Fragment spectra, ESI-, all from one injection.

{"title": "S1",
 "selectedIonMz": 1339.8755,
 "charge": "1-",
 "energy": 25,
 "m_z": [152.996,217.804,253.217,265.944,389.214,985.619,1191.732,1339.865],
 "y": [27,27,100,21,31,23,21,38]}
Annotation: Ion formula probably C73H129O17P2-. Retention 15.4 min.

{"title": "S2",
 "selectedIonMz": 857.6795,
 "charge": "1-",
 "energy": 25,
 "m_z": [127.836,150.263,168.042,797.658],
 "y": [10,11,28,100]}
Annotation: Neutral losses: C2H4O2 to 797.658. Likely the lipid SM 41:2;O2 (C46H91N2O6P, [M+CH3COO]-). Retention 15.7 min.

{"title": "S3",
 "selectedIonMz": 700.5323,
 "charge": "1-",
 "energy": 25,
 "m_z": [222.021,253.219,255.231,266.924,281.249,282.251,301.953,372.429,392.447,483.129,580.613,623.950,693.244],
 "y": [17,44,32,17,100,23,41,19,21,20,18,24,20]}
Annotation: Ion C39H75NO7P-, likely [M-H]- of C39H76NO7P; structure open. Retention 16.4 min.

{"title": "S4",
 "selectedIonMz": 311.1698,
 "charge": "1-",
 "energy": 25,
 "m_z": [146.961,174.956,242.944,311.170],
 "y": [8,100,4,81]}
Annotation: Ion formula probably C17H27O3S-. This spectrum alone may not be enough to confirm it. Some main peaks are unassigned, so the spectrum may be mixed. The spectrum may be mixed. Retention 17.7 min.

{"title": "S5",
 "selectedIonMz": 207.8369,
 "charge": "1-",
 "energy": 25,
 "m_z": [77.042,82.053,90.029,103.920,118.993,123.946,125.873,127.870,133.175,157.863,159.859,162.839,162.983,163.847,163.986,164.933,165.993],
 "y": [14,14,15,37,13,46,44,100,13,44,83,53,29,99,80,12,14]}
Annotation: Likely inorganic or metal-containing ion. The spectrum may be mixed. Retention 18.3 min.

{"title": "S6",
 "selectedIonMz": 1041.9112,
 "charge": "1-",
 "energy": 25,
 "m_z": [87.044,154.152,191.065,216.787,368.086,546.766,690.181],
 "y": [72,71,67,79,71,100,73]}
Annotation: Ion formula probably C66H121O8-. Some main peaks are unassigned, so the spectrum may be mixed. Retention 18.5 min.

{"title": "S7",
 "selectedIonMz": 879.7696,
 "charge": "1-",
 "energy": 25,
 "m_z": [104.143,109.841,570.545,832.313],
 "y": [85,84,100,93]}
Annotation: Ion formula probably C54H103O8-. Some main peaks are unassigned, so the spectrum may be mixed. Retention 17.9 min.

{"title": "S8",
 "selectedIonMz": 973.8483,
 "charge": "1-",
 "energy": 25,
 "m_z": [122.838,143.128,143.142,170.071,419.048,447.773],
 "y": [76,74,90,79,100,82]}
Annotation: Ion formula probably C61H113O8-. Some main peaks are unassigned, so the spectrum may be mixed. Retention 18.2 min.

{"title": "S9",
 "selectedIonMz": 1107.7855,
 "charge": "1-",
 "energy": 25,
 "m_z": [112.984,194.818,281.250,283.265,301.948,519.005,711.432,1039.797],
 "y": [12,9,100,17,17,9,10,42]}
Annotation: Ion formula probably C61H113NaO13P-. Another ion of the same compound would help confirm this. Retention 15.8 min.

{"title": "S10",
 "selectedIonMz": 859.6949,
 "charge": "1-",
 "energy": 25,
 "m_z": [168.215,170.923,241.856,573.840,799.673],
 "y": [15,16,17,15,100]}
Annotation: Neutral losses: C2H4O2 to 799.673. Likely the lipid SM 42:1;O2 (C47H95N2O6P, [M+HCOO]-). Retention 19.1 min.

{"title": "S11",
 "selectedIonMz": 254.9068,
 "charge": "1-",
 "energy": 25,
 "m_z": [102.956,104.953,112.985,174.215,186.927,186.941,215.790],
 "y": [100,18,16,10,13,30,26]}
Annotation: Likely inorganic or metal-containing ion. The spectrum may be mixed. Retention 19.6 min.

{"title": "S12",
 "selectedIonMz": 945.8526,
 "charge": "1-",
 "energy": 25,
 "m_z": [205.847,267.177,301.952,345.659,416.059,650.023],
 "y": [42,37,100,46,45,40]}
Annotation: Ion formula probably C60H113O7-. Some main peaks are unassigned, so the spectrum may be mixed. Retention 18.4 min.

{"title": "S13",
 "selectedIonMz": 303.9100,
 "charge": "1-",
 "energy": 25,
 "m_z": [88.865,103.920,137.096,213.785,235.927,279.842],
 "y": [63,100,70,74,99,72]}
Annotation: Likely inorganic or metal-containing ion. Retention 18.0 min.

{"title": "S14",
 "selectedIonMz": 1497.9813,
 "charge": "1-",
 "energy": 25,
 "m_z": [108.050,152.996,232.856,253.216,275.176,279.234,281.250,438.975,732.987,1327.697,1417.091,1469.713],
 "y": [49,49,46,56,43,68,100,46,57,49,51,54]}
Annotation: Ion formula probably C83H144NaO17P2-. Another ion of the same compound would help confirm this. Retention 16.4 min.

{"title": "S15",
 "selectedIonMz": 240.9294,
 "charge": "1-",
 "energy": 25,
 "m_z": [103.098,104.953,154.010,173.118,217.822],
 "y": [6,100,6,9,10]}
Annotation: Likely inorganic or metal-containing ion. Retention 18.5 min.

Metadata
Organism or sample type: Homo sapiens
Acquired on: ABI Sciex 6600 TripleTOF
Study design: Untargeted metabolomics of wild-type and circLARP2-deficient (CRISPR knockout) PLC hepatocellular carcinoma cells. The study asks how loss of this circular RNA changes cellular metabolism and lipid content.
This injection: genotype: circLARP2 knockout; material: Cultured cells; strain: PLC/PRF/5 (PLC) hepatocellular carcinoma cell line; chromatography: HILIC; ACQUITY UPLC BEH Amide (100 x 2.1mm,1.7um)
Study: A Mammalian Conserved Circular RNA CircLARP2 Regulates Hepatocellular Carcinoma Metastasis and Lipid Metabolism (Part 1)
